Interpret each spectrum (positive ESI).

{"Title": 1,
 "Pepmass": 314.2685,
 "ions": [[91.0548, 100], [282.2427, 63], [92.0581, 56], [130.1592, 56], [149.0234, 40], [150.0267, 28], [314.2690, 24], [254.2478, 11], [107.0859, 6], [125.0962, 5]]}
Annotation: Neutral losses: CH4O to 282.2427, C2H4O2 to 254.2478. Likely formula C18H35NO3 ([M+H]+, ion C18H36NO3+). This scan alone may not settle the call. (p = 0.78). RT 10.5 min.

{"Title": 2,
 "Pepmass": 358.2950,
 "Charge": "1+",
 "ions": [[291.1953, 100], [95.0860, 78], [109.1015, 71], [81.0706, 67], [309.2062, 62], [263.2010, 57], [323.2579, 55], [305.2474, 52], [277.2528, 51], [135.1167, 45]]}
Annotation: Neutral losses: H2O + NH3 to 323.2579. Main product ions: 109.1015 C8H13+, 95.0860 C7H11+. Likely formula C20H36O4 ([M+NH4]+, ion C20H40NO4+). (p = 0.98). RT 10.1 min.

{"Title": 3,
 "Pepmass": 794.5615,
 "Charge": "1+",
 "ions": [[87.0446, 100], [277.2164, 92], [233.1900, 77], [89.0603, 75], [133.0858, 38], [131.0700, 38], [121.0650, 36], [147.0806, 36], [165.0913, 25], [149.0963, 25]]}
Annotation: Assigned ions: 277.2164 C18H29O2+, 233.1900 C16H25O+, 133.0858 C6H13O3+, 131.0700 C6H11O3+, 89.0603 C4H9O2+, 87.0446 C4H7O2+. Likely formula C41H76O13 ([M+NH4]+, ion C41H80NO13+). (p = 0.79). RT 10.7 min.

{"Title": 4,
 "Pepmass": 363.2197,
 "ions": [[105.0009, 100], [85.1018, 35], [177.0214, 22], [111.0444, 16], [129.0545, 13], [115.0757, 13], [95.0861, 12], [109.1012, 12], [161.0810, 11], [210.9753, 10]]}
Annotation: Main product ions: 177.0214 C6H9O4S+, 105.0009 C3H5O2S+, 85.1018 C6H13+. Likely formula C18H34O5S ([M+H]+, ion C18H35O5S+). (p = 0.83). RT 10.5 min.

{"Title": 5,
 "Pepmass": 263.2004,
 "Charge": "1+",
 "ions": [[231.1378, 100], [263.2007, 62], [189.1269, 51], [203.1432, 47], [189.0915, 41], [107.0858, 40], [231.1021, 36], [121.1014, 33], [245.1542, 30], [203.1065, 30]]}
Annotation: Assigned ions: 203.1432 C14H19O+, 189.1269 C13H17O+, 121.1014 C9H13+, 107.0858 C8H11+. Ion formula C17H27O2+; adduct and structure open. May be an in-source fragment. (p = 1.00). RT 9.9 min.

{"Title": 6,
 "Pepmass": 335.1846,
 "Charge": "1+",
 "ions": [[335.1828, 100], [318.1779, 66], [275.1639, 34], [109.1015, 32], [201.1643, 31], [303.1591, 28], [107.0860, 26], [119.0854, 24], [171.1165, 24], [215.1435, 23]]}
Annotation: Neutral losses: CH4O to 303.1591, C2H4O2 to 275.1639. Small ions: 119.0854 C9H11+, 109.1015 C8H13+, 107.0860 C8H11+. RT 9.5 min.

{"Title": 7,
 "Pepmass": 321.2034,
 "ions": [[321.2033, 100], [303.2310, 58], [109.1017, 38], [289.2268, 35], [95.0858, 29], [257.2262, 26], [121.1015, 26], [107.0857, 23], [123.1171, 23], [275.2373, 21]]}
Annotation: Tentative composition C17H30NaO4+. (p = 0.67). RT 10.5 min.

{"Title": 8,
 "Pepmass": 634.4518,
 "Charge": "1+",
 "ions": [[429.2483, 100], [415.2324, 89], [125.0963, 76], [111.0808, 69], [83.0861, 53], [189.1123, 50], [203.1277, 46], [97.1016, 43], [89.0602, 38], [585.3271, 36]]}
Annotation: Peaks explained: 125.0963 C8H13O+, 111.0808 C7H11O+. Likely formula C33H60O10 ([M+NH4]+, ion C33H64NO10+). (p = 0.91). RT 10.7 min.

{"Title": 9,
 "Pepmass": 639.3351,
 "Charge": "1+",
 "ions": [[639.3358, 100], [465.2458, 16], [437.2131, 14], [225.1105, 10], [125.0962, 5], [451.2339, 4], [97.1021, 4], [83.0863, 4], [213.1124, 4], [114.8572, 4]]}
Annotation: Likely formula C31H52O12 ([M+Na]+, ion C31H52NaO12+). Class: Glycerolipids. This scan alone may not settle the call. (p = 0.90). RT 10.4 min.

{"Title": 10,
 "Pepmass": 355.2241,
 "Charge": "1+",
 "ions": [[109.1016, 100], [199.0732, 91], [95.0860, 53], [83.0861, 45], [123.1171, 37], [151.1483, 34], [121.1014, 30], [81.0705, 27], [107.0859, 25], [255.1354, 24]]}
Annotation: Fragment formulas: 199.0732 C6H16O5P+, 109.1016 C8H13+, 95.0860 C7H11+. Likely formula C16H35O6P ([M+H]+, ion C16H36O6P+). (p = 0.76). RT 10.4 min.
Candidates for C16H35O6P [M+H]+, with the chance of each: CCCCOCCOP(=O)(OCCCC)OCCOCCCC (in silico), p=21% | other, p=79%

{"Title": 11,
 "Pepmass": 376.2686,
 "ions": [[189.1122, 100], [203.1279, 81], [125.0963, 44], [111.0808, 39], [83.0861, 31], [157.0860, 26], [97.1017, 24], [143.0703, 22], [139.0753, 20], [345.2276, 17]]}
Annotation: Neutral losses: CH5N to 345.2276. Likely formula C19H34O6 ([M+NH4]+, ion C19H38NO6+). (p = 0.88). RT 10.6 min.

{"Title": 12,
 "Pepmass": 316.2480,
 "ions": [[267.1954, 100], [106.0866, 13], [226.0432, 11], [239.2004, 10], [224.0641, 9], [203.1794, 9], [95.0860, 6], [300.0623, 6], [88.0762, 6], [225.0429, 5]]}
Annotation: Likely formula C17H30O4 ([M+NH4]+, ion C17H34NO4+). This scan alone may not settle the call. (p = 0.71). RT 9.9 min.

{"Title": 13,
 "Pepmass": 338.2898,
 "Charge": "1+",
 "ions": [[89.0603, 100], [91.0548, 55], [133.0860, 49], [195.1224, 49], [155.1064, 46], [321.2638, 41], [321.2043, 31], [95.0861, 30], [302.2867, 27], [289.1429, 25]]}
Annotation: Neutral losses: NH3 to 321.2638. Peaks explained: 195.1224 C8H19O5+, 155.1064 C9H15O2+, 91.0548 C7H7+. Tentatively 2-[2-[2-(2-nonoxyethoxy)ethoxy]ethoxy]ethanol, CCCCCCCCCOCCOCCOCCOCCO or a related isomer (C17H36O5, [M+NH4]+). Class: Organooxygen compounds. (p = 0.51). RT 10.0 min.
Candidates for C17H36O5 [M+NH4]+, with the chance of each: 2-[2-[2-(2-nonoxyethoxy)ethoxy]ethoxy]ethanol, CCCCCCCCCOCCOCCOCCOCCO, p=34% | other, p=66%

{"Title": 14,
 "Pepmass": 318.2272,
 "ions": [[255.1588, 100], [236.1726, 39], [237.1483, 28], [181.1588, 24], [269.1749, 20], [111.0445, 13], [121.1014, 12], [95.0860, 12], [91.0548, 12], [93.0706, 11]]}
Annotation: Fragments: 269.1749 C15H25O4+, 255.1588 C14H23O4+, 237.1483 C14H21O3+, 181.1588 C12H21O+, 121.1014 C9H13+, 111.0445 C6H7O2+. Tentative composition C16H32NO5+. (p = 0.56). RT 10.0 min.

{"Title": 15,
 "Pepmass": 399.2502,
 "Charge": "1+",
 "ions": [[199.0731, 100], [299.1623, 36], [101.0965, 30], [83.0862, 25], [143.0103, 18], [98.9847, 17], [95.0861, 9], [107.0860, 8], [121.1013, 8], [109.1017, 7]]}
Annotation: Fragment formulas: 299.1623 C12H28O6P+, 199.0731 C6H16O5P+, 101.0965 C6H13O+, 83.0862 C6H11+. Tentatively Tri(butoxyethyl)phosphate, CCCCOCCOP(=O)(OCCOCCCC)OCCOCCCC (C18H39O7P, [M+H]+). Class: Organic phosphoric acids and derivatives. (p = 0.67). RT 10.5 min.
Candidates for C18H39O7P [M+H]+, with the chance of each: Tri(butoxyethyl)phosphate, CCCCOCCOP(=O)(OCCOCCCC)OCCOCCCC, p=67% | other, p=33%

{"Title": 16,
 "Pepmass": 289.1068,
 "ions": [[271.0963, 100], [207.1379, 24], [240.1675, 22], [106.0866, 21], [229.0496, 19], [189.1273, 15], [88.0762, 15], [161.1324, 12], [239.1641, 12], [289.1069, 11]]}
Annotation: Neutral losses: H2O to 271.0963. Fragments: 271.0963 C16H15O4+, 229.0496 C13H9O4+, 189.1273 C13H17O+. Tentative composition C16H17O5+. (p = 0.51). RT 9.3 min.

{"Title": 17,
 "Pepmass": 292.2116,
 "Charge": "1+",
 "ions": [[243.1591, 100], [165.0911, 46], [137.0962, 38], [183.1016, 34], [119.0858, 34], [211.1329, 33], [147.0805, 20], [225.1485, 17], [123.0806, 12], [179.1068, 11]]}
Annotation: Likely formula C14H26O5 ([M+NH4]+, ion C14H30NO5+). (p = 0.85). RT 9.8 min.

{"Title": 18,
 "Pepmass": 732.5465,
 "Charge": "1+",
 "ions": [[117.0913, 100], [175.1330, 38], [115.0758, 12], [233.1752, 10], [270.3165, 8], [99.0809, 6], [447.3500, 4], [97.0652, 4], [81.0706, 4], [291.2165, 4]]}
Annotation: Fragments: 270.3165 C18H40N+, 233.1752 C12H25O4+, 175.1330 C9H19O3+, 117.0913 C6H13O2+, 115.0758 C6H11O2+, 99.0809 C6H11O+. [M+NH4]+ of C36H74O13, probably PPG (12), CC(O)COC(C)COC(C)COC(C)COC(C)COC(C)COC(C)COC(C)COC(C)COC(C)COC(C)COC(C)CO. Class: Organooxygen compounds. (p = 0.89). RT 9.8 min.
Candidates for C36H74O13 [M+NH4]+, with the chance of each: PPG (12), CC(O)COC(C)COC(C)COC(C)COC(C)COC(C)COC(C)COC(C)COC(C)COC(C)COC(C)COC(C)CO, p=89% | other, p=11%

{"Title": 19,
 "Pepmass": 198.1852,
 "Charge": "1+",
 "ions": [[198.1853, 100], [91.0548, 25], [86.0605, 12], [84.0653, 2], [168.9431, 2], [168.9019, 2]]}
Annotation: Fragments: 91.0548 C7H7+, 86.0605 C4H8NO+. Likely formula C12H23NO ([M+H]+, ion C12H24NO+). (p = 0.83). RT 9.7 min.
Candidates for C12H23NO [M+H]+, with the chance of each: 4-(2,2,3-trimethylcyclopentyl)butanamide, CC1CCC(CCCC(N)=O)C1(C)C, p=9% | Azacyclotridecan-2-one, O=C1CCCCCCCCCCCN1, p=4% | other, p=87%

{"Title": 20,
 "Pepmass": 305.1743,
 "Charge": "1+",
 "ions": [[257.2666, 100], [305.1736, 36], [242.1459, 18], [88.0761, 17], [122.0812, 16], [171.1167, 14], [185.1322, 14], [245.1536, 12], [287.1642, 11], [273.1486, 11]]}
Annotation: Neutral losses: H2O to 287.1642, CH4O to 273.1486, C2H4O2 to 245.1536. Peaks explained: 287.1642 C18H23O3+, 273.1486 C17H21O3+, 245.1536 C16H21O2+, 185.1322 C14H17+, 171.1167 C13H15+. Tentative composition C18H25O4+. RT 9.4 min.

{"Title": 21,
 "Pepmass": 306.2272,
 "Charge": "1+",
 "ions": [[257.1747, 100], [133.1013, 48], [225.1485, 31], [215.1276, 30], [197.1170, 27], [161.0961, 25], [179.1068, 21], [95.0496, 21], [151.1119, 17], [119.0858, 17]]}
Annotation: Tentative composition C15H32NO5+. Another ion of the same compound would help confirm this. (p = 0.81). RT 10.1 min.

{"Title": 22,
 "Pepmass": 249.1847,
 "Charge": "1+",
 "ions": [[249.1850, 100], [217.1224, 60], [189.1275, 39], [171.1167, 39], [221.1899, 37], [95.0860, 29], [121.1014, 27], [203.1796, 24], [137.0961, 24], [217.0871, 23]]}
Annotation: Neutral losses: CO to 221.1899, CH2O2 to 203.1796. Ion formula C16H25O2+; adduct and structure open. (p = 1.00). RT 9.5 min.

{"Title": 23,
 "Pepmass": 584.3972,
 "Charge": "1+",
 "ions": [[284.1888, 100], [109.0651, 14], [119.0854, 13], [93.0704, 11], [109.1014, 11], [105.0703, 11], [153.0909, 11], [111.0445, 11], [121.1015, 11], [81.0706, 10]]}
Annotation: Small ions: 119.0854 C9H11+, 109.1014 C8H13+, 109.0651 C7H9O+, 105.0703 C8H9+, 93.0704 C7H9+. RT 9.8 min.

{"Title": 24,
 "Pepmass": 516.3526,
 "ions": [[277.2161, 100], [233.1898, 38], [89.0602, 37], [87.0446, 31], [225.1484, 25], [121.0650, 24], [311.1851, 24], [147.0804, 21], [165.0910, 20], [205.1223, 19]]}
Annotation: Ranked ion formulas (unconfirmed): C27H50NO8+ (90% of fragment height). Assuming C27H50NO8+: fragment formulas: 277.2161 C18H29O2+, 233.1898 C16H25O+. RT 10.7 min.

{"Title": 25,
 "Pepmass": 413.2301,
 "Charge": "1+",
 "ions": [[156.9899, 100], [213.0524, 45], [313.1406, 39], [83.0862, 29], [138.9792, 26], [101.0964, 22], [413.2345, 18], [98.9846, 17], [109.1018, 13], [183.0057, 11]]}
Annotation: Fragment formulas: 313.1406 C12H26O7P+, 213.0524 C6H14O6P+, 156.9899 C2H6O6P+, 83.0862 C6H11+. Tentative composition C18H38O8P+. (p = 0.53). RT 10.4 min.

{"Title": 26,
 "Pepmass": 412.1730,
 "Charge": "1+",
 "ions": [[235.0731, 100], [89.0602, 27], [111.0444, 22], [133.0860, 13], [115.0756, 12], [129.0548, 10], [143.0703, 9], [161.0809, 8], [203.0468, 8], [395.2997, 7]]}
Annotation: Fragments: 235.0731 C10H16ClO4+, 133.0860 C6H13O3+, 129.0548 C6H9O3+, 115.0756 C6H11O2+, 111.0444 C6H7O2+, 89.0602 C4H9O2+. Tentative composition C17H31ClNO8+. (p = 0.67). RT 9.6 min.

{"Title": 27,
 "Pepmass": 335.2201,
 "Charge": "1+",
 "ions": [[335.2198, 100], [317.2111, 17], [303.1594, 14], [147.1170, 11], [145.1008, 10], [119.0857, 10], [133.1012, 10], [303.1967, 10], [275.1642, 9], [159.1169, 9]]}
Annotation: Neutral losses: H2O to 317.2111. Tentative composition C18H32NaO4+. Another ion of the same compound would help confirm this. (p = 0.62). RT 9.7 min.

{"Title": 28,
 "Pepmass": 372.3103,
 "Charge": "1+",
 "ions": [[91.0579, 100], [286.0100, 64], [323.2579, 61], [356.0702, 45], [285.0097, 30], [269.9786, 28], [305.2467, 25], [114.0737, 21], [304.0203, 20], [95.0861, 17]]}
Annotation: Fragments: 323.2579 C20H35O3+, 95.0861 C7H11+. Likely formula C21H38O4 ([M+NH4]+, ion C21H42NO4+). Some main peaks are unassigned, so the spectrum may be mixed. RT 10.9 min.

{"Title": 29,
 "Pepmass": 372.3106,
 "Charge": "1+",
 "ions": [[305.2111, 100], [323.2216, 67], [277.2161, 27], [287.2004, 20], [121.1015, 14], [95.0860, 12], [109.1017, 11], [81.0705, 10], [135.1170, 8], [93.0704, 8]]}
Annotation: Assigned ions: 277.2161 C18H29O2+, 135.1170 C10H15+, 121.1015 C9H13+, 109.1017 C8H13+, 95.0860 C7H11+, 81.0705 C6H9+. Likely formula C21H38O4 ([M+NH4]+, ion C21H42NO4+). Some main peaks are unassigned, so the spectrum may be mixed. RT 10.3 min.

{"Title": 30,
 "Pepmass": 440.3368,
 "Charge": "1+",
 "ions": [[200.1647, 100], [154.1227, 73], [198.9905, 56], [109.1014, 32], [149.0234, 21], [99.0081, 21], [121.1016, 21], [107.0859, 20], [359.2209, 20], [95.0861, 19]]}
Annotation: Assigned ions: 200.1647 C11H22NO2+, 154.1227 C9H16NO+, 149.0234 C8H5O3+, 109.1014 C8H13+. Tentative composition C25H46NO5+. (p = 0.81). RT 10.8 min.

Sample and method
Acquired on: Q Exactive
Study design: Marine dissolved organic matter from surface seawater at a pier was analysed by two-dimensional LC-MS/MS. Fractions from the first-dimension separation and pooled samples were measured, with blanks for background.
Method: acidic mobile phase
Run type: pooled QC
Title: 2D-DOM I
Accession: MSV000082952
